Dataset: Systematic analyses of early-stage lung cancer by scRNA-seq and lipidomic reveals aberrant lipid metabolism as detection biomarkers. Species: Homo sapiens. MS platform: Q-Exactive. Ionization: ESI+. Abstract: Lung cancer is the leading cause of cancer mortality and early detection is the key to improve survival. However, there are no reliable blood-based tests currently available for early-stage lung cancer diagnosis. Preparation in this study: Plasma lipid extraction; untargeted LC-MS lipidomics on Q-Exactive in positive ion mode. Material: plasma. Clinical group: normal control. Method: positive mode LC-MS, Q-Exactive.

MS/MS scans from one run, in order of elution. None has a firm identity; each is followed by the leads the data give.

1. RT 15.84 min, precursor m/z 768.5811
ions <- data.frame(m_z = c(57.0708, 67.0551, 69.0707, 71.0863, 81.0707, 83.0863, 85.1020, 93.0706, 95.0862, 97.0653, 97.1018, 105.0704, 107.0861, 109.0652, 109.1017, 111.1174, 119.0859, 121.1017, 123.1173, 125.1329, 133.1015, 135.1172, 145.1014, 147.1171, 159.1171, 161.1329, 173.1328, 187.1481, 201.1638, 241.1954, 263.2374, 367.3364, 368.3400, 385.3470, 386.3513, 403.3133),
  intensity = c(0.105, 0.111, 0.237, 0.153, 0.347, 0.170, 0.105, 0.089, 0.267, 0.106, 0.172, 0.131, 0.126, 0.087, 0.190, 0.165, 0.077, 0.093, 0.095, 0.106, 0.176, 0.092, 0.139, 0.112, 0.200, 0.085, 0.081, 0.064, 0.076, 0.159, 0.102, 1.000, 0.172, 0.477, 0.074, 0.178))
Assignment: Ion formula probably C40H82NO12+. The call may need more than this one scan.
Annotated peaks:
57.0708: C4H9+
67.0551: C5H7+
69.0707: C5H9+
71.0863: C5H11+
81.0707: C6H9+
83.0863: C6H11+
85.1020: C6H13+
93.0706: C7H9+
95.0862: C7H11+
97.0653: C6H9O+
97.1018: C7H13+
105.0704: C8H9+
107.0861: C8H11+
109.0652: C7H9O+
109.1017: C8H13+
111.1174: C8H15+
119.0859: C9H11+
121.1017: C9H13+
123.1173: C9H15+
125.1329: C9H17+
133.1015: C10H13+
135.1172: C10H15+
145.1014: C11H13+
147.1171: C11H15+
159.1171: C12H15+
161.1329: C12H17+
173.1328: C13H17+
187.1481: C14H19+
201.1638: C15H21+
241.1954: C18H25+
263.2374: C18H31O+
367.3364: C27H43+
385.3470: C27H45O+
Structure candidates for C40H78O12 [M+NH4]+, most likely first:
CCCCCCCCCCCC(=O)OCCOCCOCCOCCOCCOCCOCCOCCOCCOC(=O)CCCCCCCCC (0.23)
something else (0.77)

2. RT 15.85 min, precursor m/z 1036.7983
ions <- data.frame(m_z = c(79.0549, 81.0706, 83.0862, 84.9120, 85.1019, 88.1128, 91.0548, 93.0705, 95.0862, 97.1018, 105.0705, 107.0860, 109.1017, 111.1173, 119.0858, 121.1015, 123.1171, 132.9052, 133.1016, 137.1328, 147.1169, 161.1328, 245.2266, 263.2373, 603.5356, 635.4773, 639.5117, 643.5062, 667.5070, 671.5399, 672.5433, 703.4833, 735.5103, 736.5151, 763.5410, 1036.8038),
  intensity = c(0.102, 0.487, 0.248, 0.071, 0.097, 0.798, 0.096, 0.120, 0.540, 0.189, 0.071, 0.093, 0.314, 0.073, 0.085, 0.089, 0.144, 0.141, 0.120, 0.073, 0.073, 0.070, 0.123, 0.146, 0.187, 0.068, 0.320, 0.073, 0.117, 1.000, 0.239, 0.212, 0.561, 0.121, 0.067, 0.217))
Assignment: Low-mass fragments fit 161.1328 C12H17+, 147.1169 C11H15+, 137.1328 C10H17+, 133.1016 C10H13+, 123.1171 C9H15+, 121.1015 C9H13+, 119.0858 C9H11+, 111.1173 C8H15+, 109.1017 C8H13+, 107.0860 C8H11+, 105.0705 C8H9+, 97.1018 C7H13+, 95.0862 C7H11+, 93.0705 C7H9+, 91.0548 C7H7+, 88.1128 C5H14N+, 85.1019 C6H13+, 83.0862 C6H11+, 81.0706 C6H9+, 79.0549 C6H7+. No formula scored well. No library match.

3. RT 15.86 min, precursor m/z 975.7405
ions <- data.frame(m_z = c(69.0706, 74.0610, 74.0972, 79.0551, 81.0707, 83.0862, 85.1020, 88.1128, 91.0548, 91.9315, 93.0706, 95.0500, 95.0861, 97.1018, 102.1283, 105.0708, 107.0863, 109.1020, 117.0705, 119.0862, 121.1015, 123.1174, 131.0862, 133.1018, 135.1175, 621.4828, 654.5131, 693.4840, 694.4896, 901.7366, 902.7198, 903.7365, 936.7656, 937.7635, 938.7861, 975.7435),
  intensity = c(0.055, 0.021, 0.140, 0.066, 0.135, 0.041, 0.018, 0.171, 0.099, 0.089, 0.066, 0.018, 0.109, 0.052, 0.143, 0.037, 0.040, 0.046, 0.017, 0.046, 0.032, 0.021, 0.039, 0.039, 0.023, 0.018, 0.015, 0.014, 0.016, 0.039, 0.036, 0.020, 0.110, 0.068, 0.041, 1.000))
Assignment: Ion formula probably C63H100NaO6+.
Annotated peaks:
69.0706: C5H9+
79.0551: C6H7+
81.0707: C6H9+
83.0862: C6H11+
85.1020: C6H13+
91.0548: C7H7+
93.0706: C7H9+
95.0500: C6H7O+
95.0861: C7H11+
97.1018: C7H13+
105.0708: C8H9+
107.0863: C8H11+
109.1020: C8H13+
117.0705: C9H9+
119.0862: C9H11+
121.1015: C9H13+
123.1174: C9H15+
131.0862: C10H11+
133.1018: C10H13+
135.1175: C10H15+
901.7366: C59H97O6+
975.7435: precursor

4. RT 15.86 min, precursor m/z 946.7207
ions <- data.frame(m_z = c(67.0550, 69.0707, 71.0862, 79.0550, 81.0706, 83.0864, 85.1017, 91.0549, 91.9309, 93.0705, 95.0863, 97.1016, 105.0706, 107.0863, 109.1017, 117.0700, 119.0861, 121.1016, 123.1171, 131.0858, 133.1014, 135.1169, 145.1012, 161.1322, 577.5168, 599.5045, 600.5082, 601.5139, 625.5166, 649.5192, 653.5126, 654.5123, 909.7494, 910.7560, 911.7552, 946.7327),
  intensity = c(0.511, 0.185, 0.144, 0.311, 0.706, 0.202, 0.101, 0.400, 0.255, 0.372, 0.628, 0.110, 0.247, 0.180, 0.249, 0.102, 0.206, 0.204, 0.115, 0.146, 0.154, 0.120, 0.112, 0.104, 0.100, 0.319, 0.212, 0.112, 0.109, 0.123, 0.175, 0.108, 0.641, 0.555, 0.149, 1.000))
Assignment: Low-mass fragments fit 135.1169 C10H15+, 133.1014 C10H13+, 131.0858 C10H11+, 123.1171 C9H15+, 121.1016 C9H13+, 119.0861 C9H11+, 117.0700 C9H9+, 109.1017 C8H13+, 107.0863 C8H11+, 105.0706 C8H9+, 97.1016 C7H13+, 95.0863 C7H11+, 93.0705 C7H9+, 91.0549 C7H7+, 85.1017 C6H13+, 83.0864 C6H11+, 81.0706 C6H9+, 79.0550 C6H7+, 71.0862 C5H11+, 69.0707 C5H9+, 67.0550 C5H7+. No formula scored well. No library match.

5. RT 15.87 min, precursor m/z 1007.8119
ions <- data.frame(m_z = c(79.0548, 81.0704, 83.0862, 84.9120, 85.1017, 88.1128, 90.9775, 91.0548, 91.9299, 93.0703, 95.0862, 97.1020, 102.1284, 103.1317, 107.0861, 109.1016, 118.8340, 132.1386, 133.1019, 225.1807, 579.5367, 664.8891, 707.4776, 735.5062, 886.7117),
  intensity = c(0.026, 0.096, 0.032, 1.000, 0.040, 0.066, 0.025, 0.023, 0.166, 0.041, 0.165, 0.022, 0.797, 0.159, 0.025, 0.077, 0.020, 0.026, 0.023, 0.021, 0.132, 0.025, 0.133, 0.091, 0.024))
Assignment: Low-mass fragments fit 109.1016 C8H13+, 102.1284 C6H16N+, 95.0862 C7H11+, 88.1128 C5H14N+, 81.0704 C6H9+. No formula scored well. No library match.

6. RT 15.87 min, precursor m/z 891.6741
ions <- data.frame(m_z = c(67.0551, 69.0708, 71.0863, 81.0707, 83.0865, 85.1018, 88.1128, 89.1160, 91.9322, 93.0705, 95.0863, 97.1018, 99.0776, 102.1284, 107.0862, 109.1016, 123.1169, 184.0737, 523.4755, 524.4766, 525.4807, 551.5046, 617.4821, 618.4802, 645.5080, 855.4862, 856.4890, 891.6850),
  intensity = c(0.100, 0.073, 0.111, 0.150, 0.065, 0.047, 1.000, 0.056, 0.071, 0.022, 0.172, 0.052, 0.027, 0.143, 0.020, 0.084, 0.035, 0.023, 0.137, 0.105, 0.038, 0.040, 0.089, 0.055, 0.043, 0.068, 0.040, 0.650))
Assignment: Low-mass fragments fit 109.1016 C8H13+, 102.1284 C6H16N+, 97.1018 C7H13+, 95.0863 C7H11+, 88.1128 C5H14N+, 83.0865 C6H11+, 81.0707 C6H9+, 71.0863 C5H11+, 69.0708 C5H9+, 67.0551 C5H7+. No formula scored well. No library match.

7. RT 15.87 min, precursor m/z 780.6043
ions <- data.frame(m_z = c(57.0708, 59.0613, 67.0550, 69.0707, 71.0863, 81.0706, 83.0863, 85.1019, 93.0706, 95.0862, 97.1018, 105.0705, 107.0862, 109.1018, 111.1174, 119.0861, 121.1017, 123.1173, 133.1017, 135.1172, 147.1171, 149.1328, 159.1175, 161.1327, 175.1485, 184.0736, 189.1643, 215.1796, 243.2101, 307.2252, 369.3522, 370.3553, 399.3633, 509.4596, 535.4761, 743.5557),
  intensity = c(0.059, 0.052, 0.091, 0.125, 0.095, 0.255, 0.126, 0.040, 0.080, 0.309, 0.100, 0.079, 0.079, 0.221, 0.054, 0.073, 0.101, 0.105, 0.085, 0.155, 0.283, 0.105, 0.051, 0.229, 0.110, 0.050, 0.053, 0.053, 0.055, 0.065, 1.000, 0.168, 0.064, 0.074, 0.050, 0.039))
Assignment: Low-mass fragments fit 161.1327 C12H17+, 159.1175 C12H15+, 149.1328 C11H17+, 147.1171 C11H15+, 135.1172 C10H15+, 133.1017 C10H13+, 123.1173 C9H15+, 121.1017 C9H13+, 119.0861 C9H11+, 111.1174 C8H15+, 109.1018 C8H13+, 107.0862 C8H11+, 105.0705 C8H9+, 97.1018 C7H13+, 95.0862 C7H11+, 93.0706 C7H9+, 83.0863 C6H11+, 81.0706 C6H9+, 71.0863 C5H11+, 69.0707 C5H9+, 67.0550 C5H7+, 59.0613 C2H7N2+, 57.0708 C4H9+. No formula scored well. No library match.

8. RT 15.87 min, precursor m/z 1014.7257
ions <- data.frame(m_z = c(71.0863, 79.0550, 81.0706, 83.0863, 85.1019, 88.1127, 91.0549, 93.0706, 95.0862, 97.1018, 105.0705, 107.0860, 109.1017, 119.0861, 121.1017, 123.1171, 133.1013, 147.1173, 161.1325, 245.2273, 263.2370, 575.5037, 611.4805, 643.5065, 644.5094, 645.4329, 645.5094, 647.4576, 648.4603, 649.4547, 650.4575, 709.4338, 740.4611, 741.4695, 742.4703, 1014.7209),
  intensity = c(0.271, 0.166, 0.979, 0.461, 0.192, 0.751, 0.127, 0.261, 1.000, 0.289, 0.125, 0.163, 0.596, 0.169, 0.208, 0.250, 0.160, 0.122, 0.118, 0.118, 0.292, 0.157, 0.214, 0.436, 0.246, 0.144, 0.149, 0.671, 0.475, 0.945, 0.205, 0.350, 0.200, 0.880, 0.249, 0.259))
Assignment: Low-mass fragments fit 147.1173 C11H15+, 133.1013 C10H13+, 123.1171 C9H15+, 121.1017 C9H13+, 119.0861 C9H11+, 109.1017 C8H13+, 107.0860 C8H11+, 105.0705 C8H9+, 97.1018 C7H13+, 95.0862 C7H11+, 93.0706 C7H9+, 91.0549 C7H7+, 88.1127 C5H14N+, 85.1019 C6H13+, 83.0863 C6H11+, 81.0706 C6H9+, 79.0550 C6H7+, 71.0863 C5H11+. No formula scored well. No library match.

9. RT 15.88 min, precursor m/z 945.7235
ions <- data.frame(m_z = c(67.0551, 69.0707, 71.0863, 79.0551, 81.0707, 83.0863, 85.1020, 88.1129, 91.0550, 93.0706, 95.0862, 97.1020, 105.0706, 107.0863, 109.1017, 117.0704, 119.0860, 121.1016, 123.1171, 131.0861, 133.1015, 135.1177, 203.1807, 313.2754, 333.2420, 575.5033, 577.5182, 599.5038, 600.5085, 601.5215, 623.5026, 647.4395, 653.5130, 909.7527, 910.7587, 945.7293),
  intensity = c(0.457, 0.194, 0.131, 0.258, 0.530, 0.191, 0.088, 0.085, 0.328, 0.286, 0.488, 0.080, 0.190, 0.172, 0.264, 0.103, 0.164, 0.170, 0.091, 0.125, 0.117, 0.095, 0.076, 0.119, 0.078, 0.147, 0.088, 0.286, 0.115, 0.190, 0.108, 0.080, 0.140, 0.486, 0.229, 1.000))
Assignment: Mass differences fit HCl to 909.7527. Low-mass fragments fit 135.1177 C10H15+, 133.1015 C10H13+, 131.0861 C10H11+, 123.1171 C9H15+, 121.1016 C9H13+, 119.0860 C9H11+, 117.0704 C9H9+, 109.1017 C8H13+, 107.0863 C8H11+, 105.0706 C8H9+, 97.1020 C7H13+, 95.0862 C7H11+, 93.0706 C7H9+, 91.0550 C7H7+, 88.1129 C5H14N+, 85.1020 C6H13+, 83.0863 C6H11+, 81.0707 C6H9+, 79.0551 C6H7+, 71.0863 C5H11+, 69.0707 C5H9+, 67.0551 C5H7+. No formula scored well. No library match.

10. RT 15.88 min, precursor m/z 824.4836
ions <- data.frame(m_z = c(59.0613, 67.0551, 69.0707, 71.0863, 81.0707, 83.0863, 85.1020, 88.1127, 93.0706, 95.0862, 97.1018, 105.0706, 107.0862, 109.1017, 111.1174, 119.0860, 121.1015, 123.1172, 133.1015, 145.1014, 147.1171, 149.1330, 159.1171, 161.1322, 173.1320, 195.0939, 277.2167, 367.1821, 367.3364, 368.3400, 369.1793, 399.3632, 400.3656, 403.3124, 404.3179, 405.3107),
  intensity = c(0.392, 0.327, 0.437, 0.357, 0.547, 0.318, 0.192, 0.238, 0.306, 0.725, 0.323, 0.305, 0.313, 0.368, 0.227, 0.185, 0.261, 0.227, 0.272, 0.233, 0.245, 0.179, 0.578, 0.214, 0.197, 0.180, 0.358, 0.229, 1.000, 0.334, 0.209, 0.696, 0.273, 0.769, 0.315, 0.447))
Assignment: Low-mass fragments fit 159.1171 C12H15+, 149.1330 C11H17+, 147.1171 C11H15+, 145.1014 C11H13+, 133.1015 C10H13+, 123.1172 C9H15+, 121.1015 C9H13+, 119.0860 C9H11+, 111.1174 C8H15+, 109.1017 C8H13+, 107.0862 C8H11+, 105.0706 C8H9+, 97.1018 C7H13+, 95.0862 C7H11+, 93.0706 C7H9+, 88.1127 C5H14N+, 85.1020 C6H13+, 83.0863 C6H11+, 81.0707 C6H9+, 71.0863 C5H11+, 69.0707 C5H9+, 67.0551 C5H7+, 59.0613 C2H7N2+. No formula scored well. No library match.

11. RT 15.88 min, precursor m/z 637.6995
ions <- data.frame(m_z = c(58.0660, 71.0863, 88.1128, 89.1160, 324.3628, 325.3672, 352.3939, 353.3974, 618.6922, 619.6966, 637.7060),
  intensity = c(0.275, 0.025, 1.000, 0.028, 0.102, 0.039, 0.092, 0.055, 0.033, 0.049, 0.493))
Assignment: Low-mass fragments fit 88.1128 C5H14N+, 58.0660 C3H8N+. Formula candidates: C42H89N2O+ (score 0.28, explains 66%). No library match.

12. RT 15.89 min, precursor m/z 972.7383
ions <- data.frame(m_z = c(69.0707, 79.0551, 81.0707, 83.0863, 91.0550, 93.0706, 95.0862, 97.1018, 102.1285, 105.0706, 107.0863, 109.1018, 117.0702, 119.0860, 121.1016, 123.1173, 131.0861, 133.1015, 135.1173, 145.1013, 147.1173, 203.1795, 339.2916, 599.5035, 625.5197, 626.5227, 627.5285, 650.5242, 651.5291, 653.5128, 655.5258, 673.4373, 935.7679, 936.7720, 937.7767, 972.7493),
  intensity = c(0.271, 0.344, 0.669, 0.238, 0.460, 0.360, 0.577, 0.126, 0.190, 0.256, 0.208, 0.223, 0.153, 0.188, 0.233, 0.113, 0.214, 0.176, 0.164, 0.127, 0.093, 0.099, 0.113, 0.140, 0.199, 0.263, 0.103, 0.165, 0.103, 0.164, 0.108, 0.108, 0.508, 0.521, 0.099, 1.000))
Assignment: Ion formula probably C60H103KNO6+. Another ion of the same compound would help confirm this.
Annotated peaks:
69.0707: C5H9+
79.0551: C6H7+
81.0707: C6H9+
83.0863: C6H11+
91.0550: C7H7+
93.0706: C7H9+
95.0862: C7H11+
97.1018: C7H13+
102.1285: C6H16N+
105.0706: C8H9+
107.0863: C8H11+
109.1018: C8H13+
117.0702: C9H9+
119.0860: C9H11+
121.1016: C9H13+
123.1173: C9H15+
131.0861: C10H11+
133.1015: C10H13+
135.1173: C10H15+
145.1013: C11H13+
147.1173: C11H15+
203.1795: C15H23+
339.2916: C21H39O3+
599.5035: C39H67O4+
626.5227: C43H71K+•
651.5291: C45H72K+
655.5258: C44H72KO+
972.7493: precursor

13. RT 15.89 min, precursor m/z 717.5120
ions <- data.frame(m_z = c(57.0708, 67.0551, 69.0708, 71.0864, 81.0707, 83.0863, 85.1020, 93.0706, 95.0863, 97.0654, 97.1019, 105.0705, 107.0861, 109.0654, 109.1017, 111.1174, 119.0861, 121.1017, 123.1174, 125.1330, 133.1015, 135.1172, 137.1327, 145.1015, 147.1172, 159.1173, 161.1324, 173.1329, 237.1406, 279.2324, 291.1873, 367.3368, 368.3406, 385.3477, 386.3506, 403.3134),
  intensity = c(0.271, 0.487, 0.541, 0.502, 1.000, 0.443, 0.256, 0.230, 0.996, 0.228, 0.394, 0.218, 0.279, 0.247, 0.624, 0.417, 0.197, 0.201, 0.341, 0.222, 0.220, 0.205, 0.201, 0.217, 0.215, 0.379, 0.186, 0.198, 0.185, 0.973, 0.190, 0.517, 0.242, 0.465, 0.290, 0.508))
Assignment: Low-mass fragments fit 173.1329 C13H17+, 159.1173 C12H15+, 147.1172 C11H15+, 145.1015 C11H13+, 137.1327 C10H17+, 135.1172 C10H15+, 133.1015 C10H13+, 125.1330 C9H17+, 123.1174 C9H15+, 121.1017 C9H13+, 119.0861 C9H11+, 111.1174 C8H15+, 109.1017 C8H13+, 107.0861 C8H11+, 105.0705 C8H9+, 97.1019 C7H13+, 95.0863 C7H11+, 93.0706 C7H9+, 85.1020 C6H13+, 83.0863 C6H11+, 81.0707 C6H9+, 71.0864 C5H11+, 69.0708 C5H9+, 67.0551 C5H7+, 57.0708 C4H9+. No formula scored well. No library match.

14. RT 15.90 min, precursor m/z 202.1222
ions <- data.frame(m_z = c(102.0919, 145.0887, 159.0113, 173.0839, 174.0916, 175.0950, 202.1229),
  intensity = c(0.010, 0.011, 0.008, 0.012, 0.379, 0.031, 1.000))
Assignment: Tentatively 6-ethoxy-2,4-dimethylquinoline, CCOc1ccc2nc(C)cc(C)c2c1 (C13H15NO, [M+H]+).
Annotated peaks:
174.0916: C11H12NO+
202.1229: precursor
Structure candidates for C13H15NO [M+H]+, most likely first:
6-ethoxy-2,4-dimethylquinoline, CCOc1ccc2nc(C)cc(C)c2c1 (0.66)
something else (0.34)

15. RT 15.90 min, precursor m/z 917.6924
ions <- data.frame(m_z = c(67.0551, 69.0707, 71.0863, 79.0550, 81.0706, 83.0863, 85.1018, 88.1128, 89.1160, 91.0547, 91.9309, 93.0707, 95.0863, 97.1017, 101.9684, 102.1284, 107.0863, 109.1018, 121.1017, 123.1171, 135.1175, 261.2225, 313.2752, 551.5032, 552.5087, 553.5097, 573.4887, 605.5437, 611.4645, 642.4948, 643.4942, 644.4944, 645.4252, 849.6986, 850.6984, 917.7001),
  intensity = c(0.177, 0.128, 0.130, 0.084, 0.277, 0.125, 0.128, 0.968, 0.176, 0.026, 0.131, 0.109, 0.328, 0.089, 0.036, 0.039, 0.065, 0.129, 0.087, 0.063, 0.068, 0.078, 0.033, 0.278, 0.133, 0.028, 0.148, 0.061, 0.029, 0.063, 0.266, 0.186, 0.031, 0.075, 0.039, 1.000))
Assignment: Low-mass fragments fit 135.1175 C10H15+, 123.1171 C9H15+, 121.1017 C9H13+, 109.1018 C8H13+, 107.0863 C8H11+, 97.1017 C7H13+, 95.0863 C7H11+, 93.0707 C7H9+, 88.1128 C5H14N+, 85.1018 C6H13+, 83.0863 C6H11+, 81.0706 C6H9+, 79.0550 C6H7+, 71.0863 C5H11+, 69.0707 C5H9+, 67.0551 C5H7+. No formula scored well. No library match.

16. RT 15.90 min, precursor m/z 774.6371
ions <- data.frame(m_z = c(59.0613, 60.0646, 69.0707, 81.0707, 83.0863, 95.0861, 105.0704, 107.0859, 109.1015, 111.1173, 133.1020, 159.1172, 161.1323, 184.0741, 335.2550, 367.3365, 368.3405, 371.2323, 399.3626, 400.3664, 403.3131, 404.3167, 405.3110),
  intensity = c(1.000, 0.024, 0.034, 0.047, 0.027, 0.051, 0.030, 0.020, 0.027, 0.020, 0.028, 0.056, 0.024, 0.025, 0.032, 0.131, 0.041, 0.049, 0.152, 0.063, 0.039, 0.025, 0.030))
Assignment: Low-mass fragments fit 159.1172 C12H15+, 95.0861 C7H11+, 59.0613 C2H7N2+. No formula scored well. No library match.
